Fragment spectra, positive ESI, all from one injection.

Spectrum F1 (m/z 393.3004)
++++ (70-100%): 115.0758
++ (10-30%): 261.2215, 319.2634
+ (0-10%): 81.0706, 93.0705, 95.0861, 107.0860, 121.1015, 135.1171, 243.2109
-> Ion formula C24H41O4+; adduct and structure open. A better scan would help confirm this. Observed at 10.2 min.
Fragment ions: 81.0706: C6H9+; 93.0705: C7H9+; 95.0861: C7H11+; 107.0860: C8H11+; 115.0758: C6H11O2+; 121.1015: C9H13+; 135.1171: C10H15+; 243.2109: C18H27+; 261.2215: C18H29O+; 319.2634: C21H35O2+ (loss of C3H6O2)

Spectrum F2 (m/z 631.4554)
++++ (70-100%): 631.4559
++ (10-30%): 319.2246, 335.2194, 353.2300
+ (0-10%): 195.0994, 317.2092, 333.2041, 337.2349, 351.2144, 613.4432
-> C36H64NaO7+; most likely C36H64O7 as [M+Na]+. No structure assigned. A better scan would help confirm this. Observed at 10.5 min.
Fragment ions: 195.0994: C9H16NaO3+; 317.2092: C18H30NaO3+; 319.2246: C18H32NaO3+; 333.2041: C18H30NaO4+; 335.2194: C18H32NaO4+; 337.2349: C18H34NaO4+; 351.2144: C18H32NaO5+; 353.2300: C18H34NaO5+; 613.4432: C36H62NaO6+ (loss of H2O); 631.4559: C36H64NaO7+ (precursor)

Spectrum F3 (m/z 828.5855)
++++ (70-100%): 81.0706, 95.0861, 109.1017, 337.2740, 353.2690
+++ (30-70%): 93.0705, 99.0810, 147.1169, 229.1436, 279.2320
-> Fragments with one fitting formula: 147.1169 C11H15+, 109.1017 C8H13+, 99.0810 C6H11O+, 95.0861 C7H11+, 93.0705 C7H9+, 81.0706 C6H9+. No confident formula. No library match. Observed at 10.6 min.

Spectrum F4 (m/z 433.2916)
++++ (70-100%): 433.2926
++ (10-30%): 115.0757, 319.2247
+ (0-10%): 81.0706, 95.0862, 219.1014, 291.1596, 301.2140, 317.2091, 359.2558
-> Tentative composition C24H42NaO5+. This ion alone may not settle the call. Observed at 10.2 min.
Fragment ions: 81.0706: C6H9+; 95.0862: C7H11+; 115.0757: C6H11O2+; 219.1014: C13H15O3+; 301.2140: C18H30NaO2+; 317.2091: C18H30NaO3+; 319.2247: C18H32NaO3+; 359.2558: C21H36NaO3+ (loss of C3H6O2); 433.2926: C24H42NaO5+ (precursor)

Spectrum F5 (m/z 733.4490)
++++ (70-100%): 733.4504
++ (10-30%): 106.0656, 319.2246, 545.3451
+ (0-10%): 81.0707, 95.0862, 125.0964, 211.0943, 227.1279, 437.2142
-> Tentative composition C39H66NaO11+. This ion alone may not settle the call. Observed at 10.2 min.
Fragment ions: 81.0707: C6H9+; 95.0862: C7H11+; 125.0964: C8H13O+; 211.0943: C9H16NaO4+; 227.1279: C12H19O4+; 319.2246: C18H32NaO3+; 437.2142: C21H34NaO8+; 545.3451: C30H50NaO7+; 733.4504: C39H66NaO11+ (precursor)

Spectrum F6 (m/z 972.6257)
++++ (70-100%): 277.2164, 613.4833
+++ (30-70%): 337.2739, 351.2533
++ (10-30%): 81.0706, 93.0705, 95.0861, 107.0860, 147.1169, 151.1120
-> Fragments with one fitting formula: 147.1169 C11H15+, 107.0860 C8H11+, 95.0861 C7H11+, 93.0705 C7H9+, 81.0706 C6H9+. No confident formula. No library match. Observed at 10.6 min.

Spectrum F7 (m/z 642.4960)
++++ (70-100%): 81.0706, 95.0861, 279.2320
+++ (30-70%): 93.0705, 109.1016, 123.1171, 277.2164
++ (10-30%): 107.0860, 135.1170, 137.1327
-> C36H68NO8+; most likely C36H64O8 as [M+NH4]+. No structure assigned. Observed at 10.1 min.
Fragment ions: 81.0706: C6H9+; 93.0705: C7H9+; 95.0861: C7H11+; 107.0860: C8H11+; 109.1016: C8H13+; 123.1171: C9H15+; 135.1170: C10H15+; 137.1327: C10H17+; 277.2164: C18H29O2+; 279.2320: C18H31O2+

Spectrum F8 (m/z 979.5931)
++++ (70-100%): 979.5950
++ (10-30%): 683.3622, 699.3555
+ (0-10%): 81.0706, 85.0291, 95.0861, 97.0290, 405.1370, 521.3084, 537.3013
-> Fragments with one fitting formula: 97.0290 C5H5O2+, 95.0861 C7H11+, 85.0291 C4H5O2+, 81.0706 C6H9+. No confident formula. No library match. Observed at 10.6 min.

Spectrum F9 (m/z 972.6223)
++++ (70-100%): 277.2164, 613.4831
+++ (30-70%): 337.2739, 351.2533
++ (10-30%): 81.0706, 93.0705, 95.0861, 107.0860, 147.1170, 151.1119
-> Fragments with one fitting formula: 147.1170 C11H15+, 107.0860 C8H11+, 95.0861 C7H11+, 93.0705 C7H9+, 81.0706 C6H9+. No confident formula. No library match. Observed at 10.6 min.

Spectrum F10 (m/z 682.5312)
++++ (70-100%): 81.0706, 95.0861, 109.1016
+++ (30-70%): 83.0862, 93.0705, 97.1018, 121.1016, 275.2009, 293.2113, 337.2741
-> Fragments with one fitting formula: 121.1016 C9H13+, 109.1016 C8H13+, 97.1018 C7H13+, 95.0861 C7H11+, 93.0705 C7H9+, 83.0862 C6H11+, 81.0706 C6H9+. No confident formula. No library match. Observed at 10.7 min.

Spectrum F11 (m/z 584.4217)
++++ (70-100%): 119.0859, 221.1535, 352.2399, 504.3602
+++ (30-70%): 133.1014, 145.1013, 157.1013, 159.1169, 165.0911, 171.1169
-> Fragments with one fitting formula: 171.1169 C13H15+, 159.1169 C12H15+, 157.1013 C12H13+, 145.1013 C11H13+, 133.1014 C10H13+, 119.0859 C9H11+. Candidate ion formulas, none certain: C38H54N3O2+ (100% of fragment height). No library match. Observed at 10.7 min.

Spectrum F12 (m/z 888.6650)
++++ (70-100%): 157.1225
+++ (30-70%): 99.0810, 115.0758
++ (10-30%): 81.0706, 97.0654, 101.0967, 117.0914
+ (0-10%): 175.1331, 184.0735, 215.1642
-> Fragments with one fitting formula: 117.0914 C6H13O2+, 115.0758 C6H11O2+, 101.0967 C6H13O+, 99.0810 C6H11O+, 97.0654 C6H9O+, 81.0706 C6H9+. No confident formula. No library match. Observed at 10.2 min.

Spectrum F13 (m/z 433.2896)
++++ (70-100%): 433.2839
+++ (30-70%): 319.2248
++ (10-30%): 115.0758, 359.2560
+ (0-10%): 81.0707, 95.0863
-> Fragments with one fitting formula: 115.0758 C6H11O2+. Candidate ion formulas, none certain: C21H41N2O7+ (95% of fragment height). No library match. Observed at 10.5 min.

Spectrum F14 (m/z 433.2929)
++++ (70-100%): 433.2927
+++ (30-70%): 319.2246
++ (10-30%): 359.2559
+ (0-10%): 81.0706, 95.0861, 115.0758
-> Fragments with one fitting formula: 115.0758 C6H11O2+. Candidate ion formulas, none certain: C24H42NaO5+ (100% of fragment height). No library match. Observed at 10.4 min.

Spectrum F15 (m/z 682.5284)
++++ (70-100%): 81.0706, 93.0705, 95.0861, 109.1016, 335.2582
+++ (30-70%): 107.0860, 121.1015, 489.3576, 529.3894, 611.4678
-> Fragments with one fitting formula: 121.1015 C9H13+, 109.1016 C8H13+, 107.0860 C8H11+, 95.0861 C7H11+, 93.0705 C7H9+, 81.0706 C6H9+. No confident formula. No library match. Observed at 10.4 min.

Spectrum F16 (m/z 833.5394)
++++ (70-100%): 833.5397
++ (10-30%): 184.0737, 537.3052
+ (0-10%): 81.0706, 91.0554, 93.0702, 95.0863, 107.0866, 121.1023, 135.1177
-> Fragments with one fitting formula: 135.1177 C10H15+, 121.1023 C9H13+, 107.0866 C8H11+, 95.0863 C7H11+, 93.0702 C7H9+, 81.0706 C6H9+. No confident formula. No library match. Observed at 10.4 min.

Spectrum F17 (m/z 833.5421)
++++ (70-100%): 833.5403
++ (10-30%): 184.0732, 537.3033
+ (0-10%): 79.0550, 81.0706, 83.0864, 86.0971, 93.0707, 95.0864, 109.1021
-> Fragments with one fitting formula: 109.1021 C8H13+, 95.0864 C7H11+, 93.0707 C7H9+, 86.0971 C5H12N+, 83.0864 C6H11+, 81.0706 C6H9+, 79.0550 C6H7+. No confident formula. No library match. Observed at 10.4 min.

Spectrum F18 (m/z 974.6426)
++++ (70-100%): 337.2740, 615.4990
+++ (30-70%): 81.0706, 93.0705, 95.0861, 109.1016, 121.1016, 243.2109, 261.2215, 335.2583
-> Fragments with one fitting formula: 121.1016 C9H13+, 109.1016 C8H13+, 95.0861 C7H11+, 93.0705 C7H9+, 81.0706 C6H9+. No confident formula. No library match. Observed at 10.5 min.

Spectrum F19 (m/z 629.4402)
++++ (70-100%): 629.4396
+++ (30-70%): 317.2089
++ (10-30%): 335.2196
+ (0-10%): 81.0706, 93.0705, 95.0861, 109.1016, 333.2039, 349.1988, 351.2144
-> C36H62NaO7+; most likely C36H62O7 as [M+Na]+. No structure assigned. Observed at 10.3 min.
Fragment ions: 81.0706: C6H9+; 93.0705: C7H9+; 95.0861: C7H11+; 109.1016: C8H13+; 317.2089: C18H30NaO3+; 333.2039: C18H30NaO4+; 335.2196: C18H32NaO4+; 349.1988: C18H30NaO5+; 351.2144: C18H32NaO5+; 629.4396: C36H62NaO7+ (precursor)

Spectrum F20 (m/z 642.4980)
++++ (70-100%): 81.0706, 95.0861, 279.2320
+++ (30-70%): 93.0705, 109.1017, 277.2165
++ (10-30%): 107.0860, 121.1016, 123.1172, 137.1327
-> C36H68NO8+; most likely C36H64O8 as [M+NH4]+. No structure assigned. Observed at 10.2 min.
Fragment ions: 81.0706: C6H9+; 93.0705: C7H9+; 95.0861: C7H11+; 107.0860: C8H11+; 109.1017: C8H13+; 121.1016: C9H13+; 123.1172: C9H15+; 137.1327: C10H17+; 277.2165: C18H29O2+; 279.2320: C18H31O2+

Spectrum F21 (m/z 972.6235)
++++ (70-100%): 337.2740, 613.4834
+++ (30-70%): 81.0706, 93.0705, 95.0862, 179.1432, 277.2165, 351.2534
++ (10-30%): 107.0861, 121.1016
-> Fragments with one fitting formula: 121.1016 C9H13+, 107.0861 C8H11+, 95.0862 C7H11+, 93.0705 C7H9+, 81.0706 C6H9+. No confident formula. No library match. Observed at 10.6 min.

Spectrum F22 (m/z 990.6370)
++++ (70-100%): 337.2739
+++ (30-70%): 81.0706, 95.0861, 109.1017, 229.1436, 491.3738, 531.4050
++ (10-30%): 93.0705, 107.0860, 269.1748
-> Fragments with one fitting formula: 109.1017 C8H13+, 107.0860 C8H11+, 95.0861 C7H11+, 93.0705 C7H9+, 81.0706 C6H9+. No confident formula. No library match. Observed at 10.3 min.

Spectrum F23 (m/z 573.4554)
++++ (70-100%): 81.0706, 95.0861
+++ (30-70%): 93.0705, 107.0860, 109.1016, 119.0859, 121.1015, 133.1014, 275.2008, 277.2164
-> Fragments with one fitting formula: 133.1014 C10H13+, 121.1015 C9H13+, 119.0859 C9H11+, 109.1016 C8H13+, 107.0860 C8H11+, 95.0861 C7H11+, 93.0705 C7H9+, 81.0706 C6H9+. Candidate ion formulas, none certain: C33H65O5S+ (100% of fragment height). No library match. Observed at 10.6 min.

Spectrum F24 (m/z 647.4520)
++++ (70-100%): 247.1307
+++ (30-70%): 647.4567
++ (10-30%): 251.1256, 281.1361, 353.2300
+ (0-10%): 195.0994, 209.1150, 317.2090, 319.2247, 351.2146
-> C36H64NaO8+; most likely C36H64O8 as [M+Na]+. No structure assigned. A better scan would help confirm this. Observed at 10.1 min.
Fragment ions: 195.0994: C9H16NaO3+; 209.1150: C10H18NaO3+; 247.1307: C13H20NaO3+; 251.1256: C12H20NaO4+; 281.1361: C13H22NaO5+; 317.2090: C18H30NaO3+; 319.2247: C18H32NaO3+; 351.2146: C18H32NaO5+; 353.2300: C18H34NaO5+; 647.4567: C36H64NaO8+ (precursor)

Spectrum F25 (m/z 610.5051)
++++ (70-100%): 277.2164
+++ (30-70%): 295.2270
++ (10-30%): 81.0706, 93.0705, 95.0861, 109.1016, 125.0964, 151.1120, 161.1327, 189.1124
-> C36H68NO6+; most likely C36H64O6 as [M+NH4]+. No structure assigned. Observed at 10.7 min.
Fragment ions: 81.0706: C6H9+; 93.0705: C7H9+; 95.0861: C7H11+; 109.1016: C8H13+; 125.0964: C8H13O+; 151.1120: C10H15O+; 161.1327: C12H17+; 189.1124: C9H17O4+; 277.2164: C18H29O2+; 295.2270: C18H31O3+

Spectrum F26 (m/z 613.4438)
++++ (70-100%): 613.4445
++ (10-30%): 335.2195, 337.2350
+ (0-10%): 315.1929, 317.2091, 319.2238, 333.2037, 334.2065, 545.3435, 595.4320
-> Tentative composition C36H62NaO6+. Observed at 10.5 min.
Fragment ions: 315.1929: C18H28NaO3+; 317.2091: C18H30NaO3+; 319.2238: C18H32NaO3+; 333.2037: C18H30NaO4+; 335.2195: C18H32NaO4+; 337.2350: C18H34NaO4+; 595.4320: C36H60NaO5+ (loss of H2O); 613.4445: C36H62NaO6+ (precursor)

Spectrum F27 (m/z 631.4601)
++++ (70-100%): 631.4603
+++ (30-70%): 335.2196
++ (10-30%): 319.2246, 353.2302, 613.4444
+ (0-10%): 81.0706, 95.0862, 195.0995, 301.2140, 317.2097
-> Fragments with one fitting formula: 95.0862 C7H11+, 81.0706 C6H9+. No confident formula. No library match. Observed at 10.3 min.

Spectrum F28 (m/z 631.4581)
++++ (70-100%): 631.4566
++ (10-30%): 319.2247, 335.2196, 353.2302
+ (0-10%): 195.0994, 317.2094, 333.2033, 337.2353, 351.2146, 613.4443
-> C36H64NaO7+; most likely C36H64O7 as [M+Na]+. No structure assigned. Observed at 10.5 min.
Fragment ions: 195.0994: C9H16NaO3+; 317.2094: C18H30NaO3+; 319.2247: C18H32NaO3+; 333.2033: C18H30NaO4+; 335.2196: C18H32NaO4+; 337.2353: C18H34NaO4+; 351.2146: C18H32NaO5+; 353.2302: C18H34NaO5+; 613.4443: C36H62NaO6+ (loss of H2O); 631.4566: C36H64NaO7+ (precursor)

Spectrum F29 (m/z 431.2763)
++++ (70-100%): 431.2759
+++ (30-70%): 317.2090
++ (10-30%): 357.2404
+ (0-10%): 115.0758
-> Fragments with one fitting formula: 115.0758 C6H11O2+. Candidate ion formulas, none certain: C24H40NaO5+ (87% of fragment height); C21H39N2O7+ (79% of fragment height). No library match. Observed at 10.3 min.

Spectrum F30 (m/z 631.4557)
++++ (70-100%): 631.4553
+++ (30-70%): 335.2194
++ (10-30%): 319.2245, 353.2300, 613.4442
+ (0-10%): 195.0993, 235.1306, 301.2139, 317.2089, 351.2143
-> C36H64NaO7+; most likely C36H64O7 as [M+Na]+. No structure assigned. Likely class: Fatty Acyls. Observed at 10.3 min.
Fragment ions: 195.0993: C9H16NaO3+; 235.1306: C12H20NaO3+; 301.2139: C18H30NaO2+; 317.2089: C18H30NaO3+; 319.2245: C18H32NaO3+; 335.2194: C18H32NaO4+; 353.2300: C18H34NaO5+; 613.4442: C36H62NaO6+ (loss of H2O); 631.4553: C36H64NaO7+ (precursor)

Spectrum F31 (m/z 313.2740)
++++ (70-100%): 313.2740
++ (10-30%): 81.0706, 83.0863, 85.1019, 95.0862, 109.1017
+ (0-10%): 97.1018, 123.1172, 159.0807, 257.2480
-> Probably MG 16:0, C19H38O4, as [M+H-H2O]+. Observed at 10.3 min.
Fragment ions: 81.0706: C6H9+; 83.0863: C6H11+; 85.1019: C6H13+; 95.0862: C7H11+; 97.1018: C7H13+; 109.1017: C8H13+; 123.1172: C9H15+; 257.2480: C16H33O2+ (loss of C3H4O); 313.2740: C19H37O3+ (precursor)

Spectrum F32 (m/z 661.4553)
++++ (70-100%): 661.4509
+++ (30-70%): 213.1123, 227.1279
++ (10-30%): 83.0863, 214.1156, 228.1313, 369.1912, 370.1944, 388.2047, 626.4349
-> Fragments with one fitting formula: 83.0863 C6H11+. No confident formula. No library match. Observed at 10.6 min.

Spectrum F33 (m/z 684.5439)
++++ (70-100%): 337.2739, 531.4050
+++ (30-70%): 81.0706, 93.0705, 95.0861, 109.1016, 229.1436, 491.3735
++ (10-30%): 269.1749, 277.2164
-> Fragments with one fitting formula: 109.1016 C8H13+, 95.0861 C7H11+, 93.0705 C7H9+, 81.0706 C6H9+. No confident formula. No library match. Observed at 10.5 min.

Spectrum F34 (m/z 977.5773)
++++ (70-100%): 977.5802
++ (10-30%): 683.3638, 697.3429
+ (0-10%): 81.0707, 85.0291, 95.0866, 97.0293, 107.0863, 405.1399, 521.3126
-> Fragments with one fitting formula: 107.0863 C8H11+, 97.0293 C5H5O2+, 95.0866 C7H11+, 85.0291 C4H5O2+, 81.0707 C6H9+. No confident formula. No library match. Observed at 10.4 min.

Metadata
Species: Mus musculus
Acquired on: Q Exactive
Study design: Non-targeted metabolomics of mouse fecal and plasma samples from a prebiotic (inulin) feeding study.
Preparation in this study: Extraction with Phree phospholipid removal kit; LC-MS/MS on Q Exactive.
Treatment: inulin prebiotic
Extract: Phree phospholipid removal kit
Title: Plasma and Fecal Samples
Keywords: metabolomics, plasma
